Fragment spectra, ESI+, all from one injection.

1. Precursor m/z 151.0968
68.9827 1
77.9995 1
82.0142 4
86.9933 4
87.0046 12
89.0603 100 C4H9O2+
93.0699 2
100.0248 14
105.0037 5
107.0706 2
107.0858 1
108.0808 3
110.0090 7
110.0209 1
113.9639 2
118.0354 5
128.0195 40
130.0877 1
131.9742 1
133.0869 1
146.0296 6
151.0964 5 precursor
What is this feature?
[M+H]+ of C6H14O4, probably Triethylene glycol, OCCOCCOCCO. Likely class: Organooxygen compounds. Estimated probability 0.80. RT = 28.6 min.
Candidates for C6H14O4 [M+H]+, with the chance of each: Triethylene glycol, OCCOCCOCCO (80%); other (20%)

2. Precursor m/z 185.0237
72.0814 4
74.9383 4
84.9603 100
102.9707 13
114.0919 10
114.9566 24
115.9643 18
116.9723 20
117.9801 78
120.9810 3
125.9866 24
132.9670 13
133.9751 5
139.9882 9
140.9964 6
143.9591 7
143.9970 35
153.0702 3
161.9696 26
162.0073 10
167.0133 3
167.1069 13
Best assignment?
Likely inorganic or metal-containing ion. Estimated probability 0.80. RT = 28.6 min

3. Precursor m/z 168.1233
84.9603 100
85.9636 22
89.0603 87 C4H9O2+
102.9707 16
103.9564 1
103.9740 3
107.0708 5 C4H11O3+
120.9810 3
125.9864 6
126.9555 3
126.9717 7
126.9898 4
133.0863 9 C6H13O3+
140.9512 3
143.9971 4
144.9825 3
145.0001 5
151.0966 52 C6H15O4+
Which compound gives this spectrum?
C6H18NO4+; most likely C6H14O4 as [M+NH4]+. No structure assigned. Likely class: Organooxygen compounds. Estimated probability 1.00. RT = 28.6 min.
Candidates for C6H14O4 [M+NH4]+, with the chance of each: Triethylene glycol, OCCOCCOCCO (53%); other (47%)

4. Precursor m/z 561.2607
82.0658 100 C5H8N+
96.0449 32 C5H6NO+
105.0706 3
156.0656 34 C7H10NO3+
214.1228 60 C14H16NO+
220.0973 2
274.1438 8 C16H20NO3+
288.1232 7 C16H18NO4+
Best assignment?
Best ion formula, uncertain: C32H37N2O7+. Estimated probability 0.53. RT = 28.6 min

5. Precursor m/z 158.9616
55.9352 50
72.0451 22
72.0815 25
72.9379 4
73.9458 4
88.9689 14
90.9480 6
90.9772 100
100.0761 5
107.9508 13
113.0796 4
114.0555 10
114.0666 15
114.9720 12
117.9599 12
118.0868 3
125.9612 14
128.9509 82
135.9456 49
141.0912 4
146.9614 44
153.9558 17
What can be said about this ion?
Likely inorganic or metal-containing ion. Estimated probability 0.80. RT = 28.6 min

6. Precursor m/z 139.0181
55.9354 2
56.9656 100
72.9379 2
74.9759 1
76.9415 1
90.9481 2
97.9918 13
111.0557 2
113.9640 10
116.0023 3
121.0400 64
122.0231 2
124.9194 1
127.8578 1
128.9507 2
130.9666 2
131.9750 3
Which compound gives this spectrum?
Reads as calcium adduct ion (CaC4H7N2O+). Estimated probability 0.92. RT = 28.6 min

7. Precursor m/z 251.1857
57.0343 8 C3H5O+
57.0706 1
59.0499 100 C3H7O+
64.0166 2
98.9848 6
102.0635 1
117.0913 26 C6H13O2+
149.0237 2
175.1328 4
177.1282 2
193.1422 1
234.1208 4
251.1843 5 precursor
What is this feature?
Tentatively Tetrapropylene glycol, CC(O)COC(C)COC(C)COC(C)CO or a related isomer (C12H26O5, [M+H]+). Estimated probability 0.52. RT = 28.7 min.
Candidates for C12H26O5 [M+H]+, with the chance of each: Tetrapropylene glycol, CC(O)COC(C)COC(C)COC(C)CO (47%); CC(O)COCC(C)OC(C)COCC(C)O (7%); 1-[2-[2-(2-hydroxypropoxy)propoxy]propoxy]propan-2-ol, CC(O)COCC(C)OCC(C)OCC(C)O (6%); 3-[3-[3-(3-hydroxypropoxy)propoxy]propoxy]propan-1-ol, OCCCOCCCOCCCOCCCO (4%); other (36%)

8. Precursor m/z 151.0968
68.9831 1
82.0144 4
86.9935 2
87.0045 11
89.0603 100 C4H9O2+
100.0247 11
105.0037 5
107.0708 1
107.0859 1
108.0812 1
110.0090 7
110.0207 3
113.9640 2
118.0352 5
123.0141 1
128.0195 44
131.9741 1
133.0866 1
146.0300 7
151.0973 3 precursor
Which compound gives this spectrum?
[M+H]+ of C6H14O4, probably Triethylene glycol, OCCOCCOCCO. Estimated probability 0.80. RT = 28.7 min.
Candidates for C6H14O4 [M+H]+, with the chance of each: Triethylene glycol, OCCOCCOCCO (80%); other (20%)

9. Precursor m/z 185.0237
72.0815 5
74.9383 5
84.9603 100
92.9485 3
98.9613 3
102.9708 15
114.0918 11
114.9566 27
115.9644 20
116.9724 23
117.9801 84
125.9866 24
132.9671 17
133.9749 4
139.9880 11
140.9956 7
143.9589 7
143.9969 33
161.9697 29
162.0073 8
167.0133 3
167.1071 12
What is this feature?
Likely inorganic or metal-containing ion. Estimated probability 0.80. RT = 28.7 min

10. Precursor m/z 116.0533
57.0707 7 C4H9+
58.0659 5 C3H8N+
59.9911 57 CH2NS+
60.0452 100
70.0659 19 C4H8N+
72.0285 7
72.0815 8 C4H10N+
83.9944 5
88.0222 88 C3H6NS+
88.0764 3
92.9996 22
98.0969 5
99.0082 3
116.0529 8 precursor
What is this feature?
Ion formula C5H10NS+; adduct and structure open. Estimated probability 0.97. RT = 28.7 min

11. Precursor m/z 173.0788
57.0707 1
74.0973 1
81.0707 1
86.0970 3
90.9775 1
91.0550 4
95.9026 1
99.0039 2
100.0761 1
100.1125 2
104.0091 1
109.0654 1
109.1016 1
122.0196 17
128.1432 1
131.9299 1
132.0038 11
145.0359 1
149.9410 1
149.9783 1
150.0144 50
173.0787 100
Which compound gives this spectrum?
Ion formula C6H14NaO4+; adduct and structure open. Another ion of the same compound would help confirm this. RT = 28.7 min

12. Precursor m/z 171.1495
72.0452 26 C3H6NO+
72.0816 8 C4H10N+
83.0862 7 C6H11+
84.0450 11 C4H6NO+
88.9532 44
89.0715 60 C3H9N2O+
94.0397 1
97.0078 1
100.0767 1
100.1126 1
106.9636 8
107.0860 1
118.9842 1
124.9739 1
128.9509 1
129.9794 4
130.0081 2
130.0501 19
130.1599 1
147.9899 3
148.0183 3
171.1493 100 precursor
What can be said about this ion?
[M+H]+ of C9H18N2O; best candidate, uncertain: 3-Cyclohexyl-1,1-dimethylurea, CN(C)C(=O)NC1CCCCC1. Estimated probability 0.54. RT = 28.7 min.
Candidates for C9H18N2O [M+H]+, with the chance of each: 3-Cyclohexyl-1,1-dimethylurea, CN(C)C(=O)NC1CCCCC1 (54%); other (46%)

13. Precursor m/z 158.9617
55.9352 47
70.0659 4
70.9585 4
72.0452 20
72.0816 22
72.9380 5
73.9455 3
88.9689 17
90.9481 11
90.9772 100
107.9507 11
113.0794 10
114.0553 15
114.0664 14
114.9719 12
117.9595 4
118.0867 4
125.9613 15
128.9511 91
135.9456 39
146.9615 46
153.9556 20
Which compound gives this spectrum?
Likely inorganic or metal-containing ion. Estimated probability 0.80. RT = 28.7 min

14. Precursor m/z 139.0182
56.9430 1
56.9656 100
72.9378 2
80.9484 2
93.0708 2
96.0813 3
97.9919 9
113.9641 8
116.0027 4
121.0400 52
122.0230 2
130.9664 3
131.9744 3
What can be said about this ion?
Reads as calcium adduct ion (CaC4H7N2O+). Estimated probability 0.92. RT = 28.7 min

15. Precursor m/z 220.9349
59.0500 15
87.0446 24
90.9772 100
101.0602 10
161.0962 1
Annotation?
No formula scored well. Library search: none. RT = 28.7 min

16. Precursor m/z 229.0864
60.0452 3
80.9484 1
83.0859 1
95.0861 1
109.1015 1
131.0493 12 C9H7O+
141.0703 4 C11H9+
151.0389 1 C8H7O3+
163.9402 1
163.9650 2
164.9426 1
164.9668 1
169.0647 2 C12H9O+
179.0492 1 C13H7O+
182.9532 1
183.0809 2 C13H11O+
186.0674 3 C12H10O2+•
187.9587 1
197.0595 1 C13H9O2+
201.0910 16 C13H13O2+
211.0752 1 C14H11O2+
229.0862 100 precursor
Identity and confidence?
[M+H]+ of C14H12O3; best candidate, uncertain: Desmethoxyyangonin, COc1cc(C=Cc2ccccc2)oc(=O)c1. Estimated probability 0.55. RT = 28.7 min.
Candidates for C14H12O3 [M+H]+, with the chance of each: Desmethoxyyangonin, COc1cc(C=Cc2ccccc2)oc(=O)c1 (55%); other (45%)

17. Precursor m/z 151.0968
68.9829 1
77.9991 2
82.0144 4
86.9933 2
87.0048 11
89.0603 100 C4H9O2+
93.0708 2
96.0102 1
100.0248 14
105.0035 7
107.0708 1
107.0858 1
110.0091 7
110.0204 5
113.9645 1
118.0353 4
123.0145 1
128.0196 49
131.9745 2
133.0860 3
146.0301 7
151.0967 2 precursor
Best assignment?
[M+H]+ of C6H14O4, probably Triethylene glycol, OCCOCCOCCO. Likely class: Organooxygen compounds. Estimated probability 0.80. RT = 28.8 min.
Candidates for C6H14O4 [M+H]+, with the chance of each: Triethylene glycol, OCCOCCOCCO (80%); other (20%)

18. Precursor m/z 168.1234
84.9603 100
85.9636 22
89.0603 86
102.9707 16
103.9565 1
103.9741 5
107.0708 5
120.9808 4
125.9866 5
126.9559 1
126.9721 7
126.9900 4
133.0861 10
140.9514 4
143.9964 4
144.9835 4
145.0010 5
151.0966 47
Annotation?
C6H18NO4+; most likely C6H14O4 as [M+NH4]+. No structure assigned. Some main peaks are unassigned, so the spectrum may be mixed. RT = 28.8 min

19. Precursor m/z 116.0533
57.0707 7 C4H9+
58.0660 5 C3H8N+
59.9911 51 CH2NS+
60.0452 100
70.0658 21 C4H8N+
72.0286 9
72.0816 8 C4H10N+
83.9943 6
88.0222 83 C3H6NS+
88.0763 3
92.9996 21
98.0970 4
99.0081 4
116.0531 5 precursor
Best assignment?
Ion formula C5H10NS+; adduct and structure open. Estimated probability 0.97. RT = 28.8 min

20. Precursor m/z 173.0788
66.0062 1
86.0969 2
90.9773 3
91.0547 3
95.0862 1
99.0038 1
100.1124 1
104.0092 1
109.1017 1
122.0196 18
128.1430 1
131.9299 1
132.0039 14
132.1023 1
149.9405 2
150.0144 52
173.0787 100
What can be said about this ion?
Ion formula C6H14NaO4+; adduct and structure open. Another ion of the same compound would help confirm this. RT = 28.8 min

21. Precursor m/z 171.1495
55.0551 1
72.0451 28 C3H6NO+
72.0816 7 C4H10N+
83.0861 7 C6H11+
84.0449 10 C4H6NO+
88.9532 42
89.0715 54 C3H9N2O+
106.9637 6
107.0859 1
111.0809 1
120.0236 1
124.9742 1
128.9511 1
129.9536 1
129.9794 3
130.0080 3
130.0502 18
130.1593 1
147.9897 3
148.0186 3
153.0909 1
171.1493 100 precursor
Annotation?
[M+H]+ of C9H18N2O; best candidate, uncertain: 3-Cyclohexyl-1,1-dimethylurea, CN(C)C(=O)NC1CCCCC1. Estimated probability 0.54. RT = 28.8 min.
Candidates for C9H18N2O [M+H]+, with the chance of each: 3-Cyclohexyl-1,1-dimethylurea, CN(C)C(=O)NC1CCCCC1 (54%); other (46%)

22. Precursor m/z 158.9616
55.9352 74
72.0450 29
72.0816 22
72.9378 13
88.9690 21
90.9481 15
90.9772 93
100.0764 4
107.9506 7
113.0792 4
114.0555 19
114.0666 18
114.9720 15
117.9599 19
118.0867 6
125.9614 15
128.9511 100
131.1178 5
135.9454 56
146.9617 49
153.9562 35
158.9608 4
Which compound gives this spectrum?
Likely inorganic or metal-containing ion. Estimated probability 0.80. RT = 28.8 min

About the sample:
Organism or sample type: Piper methysticum
Acquired on: Q Exactive
Study design: Leaf and stem tissues of five Piper species were profiled by untargeted mass spectrometry to chemotype them. Two cultivars of Piper methysticum are included. The design compares plant organs and species.
Sample: strain: Issa; material: leaf
Dataset: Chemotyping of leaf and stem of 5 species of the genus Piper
